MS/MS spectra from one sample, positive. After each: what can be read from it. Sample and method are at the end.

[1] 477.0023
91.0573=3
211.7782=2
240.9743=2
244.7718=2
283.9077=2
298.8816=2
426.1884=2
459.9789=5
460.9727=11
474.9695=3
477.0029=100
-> Reads as inorganic or metal-containing ion. Confidence 0.65. RT 843 s.

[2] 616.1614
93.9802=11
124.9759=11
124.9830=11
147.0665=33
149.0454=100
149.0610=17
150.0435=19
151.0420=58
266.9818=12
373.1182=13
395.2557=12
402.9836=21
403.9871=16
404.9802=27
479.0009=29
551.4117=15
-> Reads as siloxane background ion. Confidence 0.95. RT 844 s.

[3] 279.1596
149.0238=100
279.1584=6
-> Ion C16H23O4+, likely [M+H]+ of C16H22O4; structure open. Likely class: Benzene and substituted derivatives. Confidence 0.79. RT 846 s.
Chance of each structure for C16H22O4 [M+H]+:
0.27 Dibutyl phthalate, CCCCOC(=O)c1ccccc1C(=O)OCCCC
0.06 Diisobutyl phthalate, CC(C)COC(=O)c1ccccc1C(=O)OCC(C)C
0.06 Octyl hydrogen phthalate, CCCCCCCCOC(=O)c1ccccc1C(=O)O
0.61 something else

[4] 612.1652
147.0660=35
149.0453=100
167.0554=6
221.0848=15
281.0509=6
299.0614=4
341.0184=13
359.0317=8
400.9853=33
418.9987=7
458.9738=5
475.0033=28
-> Reads as siloxane background ion. Confidence 0.95. RT 847 s.

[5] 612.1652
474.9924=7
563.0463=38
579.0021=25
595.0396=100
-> Reads as siloxane background ion. A better scan would help confirm this. Confidence 0.93. RT 848 s.

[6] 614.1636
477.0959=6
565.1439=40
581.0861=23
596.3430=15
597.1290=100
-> Reads as siloxane background ion. A better scan would help confirm this. Confidence 0.93. RT 848 s.

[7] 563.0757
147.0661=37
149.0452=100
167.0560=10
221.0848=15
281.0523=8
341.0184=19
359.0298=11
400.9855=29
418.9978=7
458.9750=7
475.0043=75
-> Reads as siloxane background ion. Confidence 0.95. RT 848 s.

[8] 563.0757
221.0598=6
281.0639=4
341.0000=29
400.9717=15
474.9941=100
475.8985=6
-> Reads as siloxane background ion. A better scan would help confirm this. Confidence 0.93. RT 848 s.

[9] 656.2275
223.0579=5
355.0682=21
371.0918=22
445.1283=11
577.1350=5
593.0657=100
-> Reads as siloxane background ion. A better scan would help confirm this. Confidence 0.93. RT 852 s.

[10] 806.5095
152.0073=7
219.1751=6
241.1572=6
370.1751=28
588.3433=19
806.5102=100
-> Tentatively CC(C)Cc1cc(Cn2c(=O)n(Cc3cc(CC(C)C)c(O)c(C(C)(C)C)c3)c(=O)n(Cc3cc(CC(C)C)c(O)c(C(C)(C)C)c3)c2=O)cc(C(C)(C)C)c1O or a related isomer (C48H69N3O6, [M+Na]+). Likely class: Benzene and substituted derivatives. Confidence 0.51. RT 852 s.
Chance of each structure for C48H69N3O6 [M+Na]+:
0.30 Irganox 3114, CC(C)(C)c1cc(Cn2c(=O)n(Cc3cc(C(C)(C)C)c(O)c(C(C)(C)C)c3)c(=O)n(Cc3cc(C(C)(C)C)c(O)c(C(C)(C)C)c3)c2=O)cc(C(C)(C)C)c1O
0.03 CC(C)Cc1cc(Cn2c(=O)n(Cc3cc(CC(C)C)c(O)c(C(C)(C)C)c3)c(=O)n(Cc3cc(CC(C)C)c(O)c(C(C)(C)C)c3)c2=O)cc(C(C)(C)C)c1O
0.67 something else

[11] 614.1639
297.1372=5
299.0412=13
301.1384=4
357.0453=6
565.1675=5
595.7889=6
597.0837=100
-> Reads as siloxane background ion. A better scan would help confirm this. Confidence 0.93. RT 858 s.

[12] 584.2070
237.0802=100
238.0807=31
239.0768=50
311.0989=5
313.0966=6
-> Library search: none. Formula candidates: C29H34N3O8S+ 0.17. RT 858 s.

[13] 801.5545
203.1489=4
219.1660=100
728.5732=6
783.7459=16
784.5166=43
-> Tentative composition C48H73N4O6+. A better scan would help confirm this. Some main peaks are unassigned, so the spectrum may be mixed. RT 859 s.

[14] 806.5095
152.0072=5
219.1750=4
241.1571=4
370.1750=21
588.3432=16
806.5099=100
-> Tentatively CC(C)Cc1cc(Cn2c(=O)n(Cc3cc(CC(C)C)c(O)c(C(C)(C)C)c3)c(=O)n(Cc3cc(CC(C)C)c(O)c(C(C)(C)C)c3)c2=O)cc(C(C)(C)C)c1O or a related isomer (C48H69N3O6, [M+Na]+). Likely class: Benzene and substituted derivatives. Confidence 0.51. RT 861 s.
Chance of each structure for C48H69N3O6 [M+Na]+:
0.30 Irganox 3114, CC(C)(C)c1cc(Cn2c(=O)n(Cc3cc(C(C)(C)C)c(O)c(C(C)(C)C)c3)c(=O)n(Cc3cc(C(C)(C)C)c(O)c(C(C)(C)C)c3)c2=O)cc(C(C)(C)C)c1O
0.03 CC(C)Cc1cc(Cn2c(=O)n(Cc3cc(CC(C)C)c(O)c(C(C)(C)C)c3)c(=O)n(Cc3cc(CC(C)C)c(O)c(C(C)(C)C)c3)c2=O)cc(C(C)(C)C)c1O
0.67 something else

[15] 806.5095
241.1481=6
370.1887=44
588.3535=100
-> Ion C48H69N3NaO6+, likely [M+Na]+ of C48H69N3O6; structure open. Likely class: Benzene and substituted derivatives. A better scan would help confirm this. Confidence 0.75. RT 861 s.
Chance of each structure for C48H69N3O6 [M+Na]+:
0.30 Irganox 3114, CC(C)(C)c1cc(Cn2c(=O)n(Cc3cc(C(C)(C)C)c(O)c(C(C)(C)C)c3)c(=O)n(Cc3cc(C(C)(C)C)c(O)c(C(C)(C)C)c3)c2=O)cc(C(C)(C)C)c1O
0.70 something else

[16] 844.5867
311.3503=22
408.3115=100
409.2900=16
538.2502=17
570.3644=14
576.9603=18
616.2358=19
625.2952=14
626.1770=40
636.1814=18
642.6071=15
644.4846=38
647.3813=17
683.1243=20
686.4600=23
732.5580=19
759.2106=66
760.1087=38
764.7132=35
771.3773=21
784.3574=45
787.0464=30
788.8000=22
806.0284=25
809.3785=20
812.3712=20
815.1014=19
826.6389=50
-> A weak lead: PE 44:8, C49H82NO8P, [M+H]+. RT 862 s.

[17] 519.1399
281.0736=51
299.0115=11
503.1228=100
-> Reads as siloxane background ion. A better scan would help confirm this. Confidence 0.93. RT 863 s.

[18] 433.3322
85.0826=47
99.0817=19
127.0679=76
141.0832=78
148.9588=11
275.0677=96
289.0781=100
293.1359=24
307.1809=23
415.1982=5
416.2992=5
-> Tentative composition C27H45O4+. A better scan would help confirm this. Some main peaks are unassigned, so the spectrum may be mixed. RT 868 s.

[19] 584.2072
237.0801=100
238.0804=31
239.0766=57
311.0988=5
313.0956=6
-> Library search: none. Formula candidates: C29H34N3O8S+ 0.17. RT 868 s.

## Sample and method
Organism: Homo sapiens
Instrument: LTQ Velos ETD
Preparation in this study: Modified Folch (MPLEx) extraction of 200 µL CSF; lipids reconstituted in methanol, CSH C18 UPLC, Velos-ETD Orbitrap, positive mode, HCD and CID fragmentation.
Material: cerebrospinal fluid
Clinical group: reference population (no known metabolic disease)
Method: lipidomics LC-MS/MS positive mode
Data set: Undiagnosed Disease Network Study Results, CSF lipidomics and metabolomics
